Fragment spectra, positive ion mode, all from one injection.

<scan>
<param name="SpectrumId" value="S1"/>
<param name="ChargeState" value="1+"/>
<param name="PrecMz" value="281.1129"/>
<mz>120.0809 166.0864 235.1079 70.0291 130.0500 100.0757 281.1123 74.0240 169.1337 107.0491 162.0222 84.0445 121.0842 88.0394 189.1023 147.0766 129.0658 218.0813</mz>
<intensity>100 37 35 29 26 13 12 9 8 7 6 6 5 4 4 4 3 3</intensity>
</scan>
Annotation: Tentatively beta-aspartyl-phenylalanine, NC(CC(=O)NC(Cc1ccccc1)C(=O)O)C(=O)O (C13H16N2O5, [M+H]+). Confidence 0.59. tR 50 s.
Peaks:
  m/z 70.0291 C3H4NO+
  m/z 74.0240 C2H4NO2+
  m/z 84.0445 C4H6NO+
  m/z 100.0757 C5H10NO+
  m/z 107.0491 C7H7O+
  m/z 120.0809 C8H10N+
  m/z 130.0500 C5H8NO3+
  m/z 166.0864 C9H12NO2+
  m/z 235.1079 C12H15N2O3+ (CH2O2 lost)
  m/z 281.1123 precursor
Ranked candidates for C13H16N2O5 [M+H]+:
  beta-aspartyl-phenylalanine, NC(CC(=O)NC(Cc1ccccc1)C(=O)O)C(=O)O, p=59%
  Asp-Phe, NC(CC(=O)O)C(=O)NC(Cc1ccccc1)C(=O)O, p=5%
  not listed, p=36%

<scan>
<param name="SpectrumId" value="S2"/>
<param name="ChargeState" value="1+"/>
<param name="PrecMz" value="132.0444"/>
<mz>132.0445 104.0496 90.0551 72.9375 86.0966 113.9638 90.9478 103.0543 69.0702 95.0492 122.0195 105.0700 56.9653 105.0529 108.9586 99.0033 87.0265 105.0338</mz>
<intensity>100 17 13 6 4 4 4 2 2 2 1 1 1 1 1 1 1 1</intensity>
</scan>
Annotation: The ion is C8H6NO+. Another ion of the same compound would help confirm this. tR 51 s.

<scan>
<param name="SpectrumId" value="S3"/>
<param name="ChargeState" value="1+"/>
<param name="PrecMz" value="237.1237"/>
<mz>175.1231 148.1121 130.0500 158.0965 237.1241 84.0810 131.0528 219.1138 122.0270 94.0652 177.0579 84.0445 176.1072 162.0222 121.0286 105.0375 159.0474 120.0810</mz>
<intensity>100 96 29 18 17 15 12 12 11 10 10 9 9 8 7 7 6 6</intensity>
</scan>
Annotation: C12H17N2O3+; most likely C12H16N2O3 as [M+H]+. No structure assigned. Confidence 0.74. tR 52 s.
Peaks:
  m/z 84.0445 C4H6NO+
  m/z 84.0810 C5H10N+
  m/z 94.0652 C6H8N+
  m/z 120.0810 C8H10N+
  m/z 121.0286 C7H5O2+
  m/z 130.0500 C5H8NO3+
  m/z 148.1121 C10H14N+ (C2H3NO3 lost)
  m/z 158.0965 C11H12N+ (CH5NO3 lost)
  m/z 175.1231 C11H15N2+ (CH2O3 lost)
  m/z 176.1072 C11H14NO+ (CH3NO2 lost)
  m/z 219.1138 C12H15N2O2+ (H2O lost)
  m/z 237.1241 precursor

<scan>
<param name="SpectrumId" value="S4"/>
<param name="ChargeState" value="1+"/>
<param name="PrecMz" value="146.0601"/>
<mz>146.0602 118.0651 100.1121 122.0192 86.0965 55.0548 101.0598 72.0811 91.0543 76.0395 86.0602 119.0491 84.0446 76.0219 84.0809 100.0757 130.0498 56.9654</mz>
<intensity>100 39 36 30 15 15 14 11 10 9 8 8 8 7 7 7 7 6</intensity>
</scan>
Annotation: The ion is C9H8NO+. Possibly formed in the source. tR 53 s.

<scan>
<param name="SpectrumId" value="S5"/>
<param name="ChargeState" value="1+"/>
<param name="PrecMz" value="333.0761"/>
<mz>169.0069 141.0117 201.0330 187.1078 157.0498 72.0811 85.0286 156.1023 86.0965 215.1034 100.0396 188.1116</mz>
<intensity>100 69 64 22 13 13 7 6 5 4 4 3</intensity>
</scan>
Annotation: Likely COC(=O)Cc1cn(C2OC(CO)C(O)C2O)c(=S)[nH]c1=O (C12H16N2O7S, [M+H]+). Likely class: Pyrimidine nucleosides. Confidence 0.73. tR 54 s.
Peaks:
  m/z 72.0811 C4H10N+
  m/z 85.0286 C4H5O2+
  m/z 86.0965 C5H12N+
  m/z 141.0117 C5H5N2OS+
  m/z 156.1023 C8H14NO2+
  m/z 157.0498 C7H9O4+
  m/z 169.0069 C6H5N2O2S+
  m/z 187.1078 C8H15N2O3+
  m/z 201.0330 C7H9N2O3S+
Ranked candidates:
  COC(=O)Cc1cn(C2OC(CO)C(O)C2O)c(=S)[nH]c1=O as [M+H]+, p=73%
  COC(=O)CSc1[nH]c(=O)cc[n+]1C1OC(CO)C(O)C1O as [M+H]+, p=4%
  not listed, p=23%

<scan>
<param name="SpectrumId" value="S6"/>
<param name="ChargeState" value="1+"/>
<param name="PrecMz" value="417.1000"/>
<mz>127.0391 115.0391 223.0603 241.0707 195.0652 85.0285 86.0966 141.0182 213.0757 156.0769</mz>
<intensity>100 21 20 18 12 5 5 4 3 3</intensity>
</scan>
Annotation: Best ion formula, uncertain: C17H21O12+. This scan alone may not settle the call. Confidence 0.64. tR 55 s.
Peaks:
  m/z 85.0285 C4H5O2+
  m/z 115.0391 C5H7O3+
  m/z 127.0391 C6H7O3+
  m/z 141.0182 C6H5O4+
  m/z 195.0652 C10H11O4+
  m/z 223.0603 C11H11O5+
  m/z 241.0707 C11H13O6+

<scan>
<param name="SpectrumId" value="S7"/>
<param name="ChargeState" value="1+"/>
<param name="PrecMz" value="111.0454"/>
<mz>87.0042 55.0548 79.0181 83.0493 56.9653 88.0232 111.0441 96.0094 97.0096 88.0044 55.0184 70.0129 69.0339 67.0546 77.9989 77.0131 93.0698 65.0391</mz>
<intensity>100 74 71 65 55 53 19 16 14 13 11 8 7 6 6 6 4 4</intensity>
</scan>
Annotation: The ion is C6H7O2+. tR 55 s.

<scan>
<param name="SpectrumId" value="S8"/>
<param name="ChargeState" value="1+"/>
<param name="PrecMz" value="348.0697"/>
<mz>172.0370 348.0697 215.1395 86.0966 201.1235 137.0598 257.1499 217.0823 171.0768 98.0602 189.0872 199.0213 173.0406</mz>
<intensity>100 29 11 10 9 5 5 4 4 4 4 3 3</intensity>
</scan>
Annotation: C14H15NNaO8+; most likely C14H15NO8 as [M+Na]+. No structure assigned. Likely class: Organooxygen compounds. Confidence 0.84. tR 56 s.
Peaks:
  m/z 137.0598 C8H9O2+
  m/z 172.0370 C8H7NNaO2+
  m/z 348.0697 precursor
Ranked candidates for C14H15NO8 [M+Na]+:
  Dihyroxy-1H-indole glucuronide I, O=C(O)C1OC(Oc2cc3[nH]ccc3cc2O)C(O)C(O)C1O, p=8%
  O=C1Nc2ccccc2C1OC1OC(C(=O)O)C(O)C(O)C1O (in silico), p=5%
  not listed, p=87%

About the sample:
Source: Homo sapiens
Instrument: Q Exactive
Run details: method: C18 positive ESI, Q Exactive; material: urine; clinical group: healthy; extract: methanol
Dataset: Amerindians UrbanizationGradient
MassIVE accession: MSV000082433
